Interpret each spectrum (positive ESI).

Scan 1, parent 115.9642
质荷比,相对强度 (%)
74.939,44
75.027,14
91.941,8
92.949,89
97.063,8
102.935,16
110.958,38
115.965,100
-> Reads as inorganic or metal-containing ion. Confidence 0.80. RT = 764 s

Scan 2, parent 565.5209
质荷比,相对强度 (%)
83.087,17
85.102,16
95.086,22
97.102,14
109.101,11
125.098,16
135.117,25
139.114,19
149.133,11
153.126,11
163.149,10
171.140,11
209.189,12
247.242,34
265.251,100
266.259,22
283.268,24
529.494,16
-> Composition C36H69O4+; not identified further. This scan alone may not settle the call. RT = 729 s

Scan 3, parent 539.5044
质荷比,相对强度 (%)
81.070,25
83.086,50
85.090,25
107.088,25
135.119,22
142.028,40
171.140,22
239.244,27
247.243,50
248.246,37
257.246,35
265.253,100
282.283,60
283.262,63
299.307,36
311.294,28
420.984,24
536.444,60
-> Ion formula probably C34H67O4+. Some main peaks are unassigned, so the spectrum may be mixed. RT = 720 s

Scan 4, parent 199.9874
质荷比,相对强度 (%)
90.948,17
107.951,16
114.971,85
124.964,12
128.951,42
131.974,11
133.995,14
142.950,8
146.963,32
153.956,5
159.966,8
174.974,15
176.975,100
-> Reads as inorganic or metal-containing ion. Confidence 0.80. RT = 759 s

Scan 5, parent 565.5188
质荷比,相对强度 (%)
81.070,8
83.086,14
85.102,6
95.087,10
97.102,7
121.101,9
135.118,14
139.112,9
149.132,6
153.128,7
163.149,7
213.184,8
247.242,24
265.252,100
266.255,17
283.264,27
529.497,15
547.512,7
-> Composition C36H69O4+; not identified further. RT = 712 s

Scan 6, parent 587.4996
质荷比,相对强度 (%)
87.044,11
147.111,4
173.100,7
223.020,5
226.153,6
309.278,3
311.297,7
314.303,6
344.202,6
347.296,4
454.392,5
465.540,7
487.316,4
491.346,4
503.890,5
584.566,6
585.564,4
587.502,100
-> Composition C36H68NaO4+; not identified further. This ion alone may not settle the call. RT = 726 s

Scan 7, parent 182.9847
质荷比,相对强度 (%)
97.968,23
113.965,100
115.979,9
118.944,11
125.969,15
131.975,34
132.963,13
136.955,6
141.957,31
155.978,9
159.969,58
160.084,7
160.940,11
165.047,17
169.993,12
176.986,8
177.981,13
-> Reads as inorganic or metal-containing ion. Confidence 0.80. RT = 755 s

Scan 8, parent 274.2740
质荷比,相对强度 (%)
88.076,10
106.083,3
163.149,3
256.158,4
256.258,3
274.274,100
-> [M+H]+ of C16H35NO2; a weak lead is Lauryldiethanolamine, CCCCCCCCCCCCN(CCO)CCO or something close to it. RT = 714 s

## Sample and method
Species: Homo sapiens
Instrument: maXis
Method: maXis QTOF LC-MS
Data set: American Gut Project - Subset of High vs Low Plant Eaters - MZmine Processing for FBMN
